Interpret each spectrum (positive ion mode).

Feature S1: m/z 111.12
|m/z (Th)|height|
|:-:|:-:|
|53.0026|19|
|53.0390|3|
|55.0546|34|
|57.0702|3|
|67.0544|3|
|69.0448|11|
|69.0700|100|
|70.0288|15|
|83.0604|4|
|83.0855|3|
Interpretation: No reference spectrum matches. No formula scored well. RT 464 s.

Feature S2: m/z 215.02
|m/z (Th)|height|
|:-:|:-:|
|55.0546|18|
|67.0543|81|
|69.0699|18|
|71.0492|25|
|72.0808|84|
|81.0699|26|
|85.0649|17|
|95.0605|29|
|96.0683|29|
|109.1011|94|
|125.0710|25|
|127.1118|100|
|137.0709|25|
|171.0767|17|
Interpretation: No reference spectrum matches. No formula scored well. Fragments with one fitting formula: 95.0605 C5H7N2+, 71.0492 C4H7O+, 67.0543 C5H7+, 55.0546 C4H7+. RT 469 s.

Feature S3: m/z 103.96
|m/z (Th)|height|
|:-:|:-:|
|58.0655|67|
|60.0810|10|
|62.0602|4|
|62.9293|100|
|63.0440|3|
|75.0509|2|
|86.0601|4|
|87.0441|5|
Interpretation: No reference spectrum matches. No formula scored well. RT 470 s.

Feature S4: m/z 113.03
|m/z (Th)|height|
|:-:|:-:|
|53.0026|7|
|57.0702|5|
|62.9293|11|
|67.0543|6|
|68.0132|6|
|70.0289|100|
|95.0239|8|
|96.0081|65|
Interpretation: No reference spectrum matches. No formula scored well. Fragments with one fitting formula: 67.0543 C5H7+. RT 471 s.

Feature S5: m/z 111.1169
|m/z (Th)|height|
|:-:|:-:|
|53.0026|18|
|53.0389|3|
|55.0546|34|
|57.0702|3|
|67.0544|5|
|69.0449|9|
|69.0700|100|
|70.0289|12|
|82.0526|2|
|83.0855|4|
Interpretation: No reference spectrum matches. No formula scored well. Fragments with one fitting formula: 69.0700 C5H9+, 55.0546 C4H7+. RT 475 s.

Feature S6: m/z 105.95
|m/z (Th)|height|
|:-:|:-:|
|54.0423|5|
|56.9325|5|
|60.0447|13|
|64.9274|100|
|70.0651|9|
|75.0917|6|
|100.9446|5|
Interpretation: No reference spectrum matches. No formula scored well. RT 475 s.

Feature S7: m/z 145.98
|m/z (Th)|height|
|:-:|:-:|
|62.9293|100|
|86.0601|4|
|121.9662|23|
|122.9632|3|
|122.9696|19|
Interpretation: Likely inorganic or metal-containing ion. RT 484 s.

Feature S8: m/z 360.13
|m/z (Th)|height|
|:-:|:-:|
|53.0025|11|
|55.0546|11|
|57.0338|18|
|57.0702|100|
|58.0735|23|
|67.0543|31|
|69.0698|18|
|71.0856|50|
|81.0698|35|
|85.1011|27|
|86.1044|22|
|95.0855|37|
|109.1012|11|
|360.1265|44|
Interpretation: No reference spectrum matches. No formula scored well. Fragments with one fitting formula: 109.1012 C8H13+, 95.0855 C7H11+, 85.1011 C6H13+, 81.0698 C6H9+, 71.0856 C5H11+, 69.0698 C5H9+, 67.0543 C5H7+, 57.0702 C4H9+, 57.0338 C3H5O+, 55.0546 C4H7+. RT 485 s.

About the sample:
Mass spectrometer: Q Exactive
Material: metabolite standard mixture 2 (amino acids, organic acids, sugars, lactones, carnitine, choline)
Method: MS/MS fragmentation, positive mode
Run type: standard
Title: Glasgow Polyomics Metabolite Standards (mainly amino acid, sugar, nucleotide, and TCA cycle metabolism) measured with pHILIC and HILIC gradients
Tags: Metabolite Standards, Reference Compounds, Amino acids, Sugars, TCA cycle intermediates, pHILIC
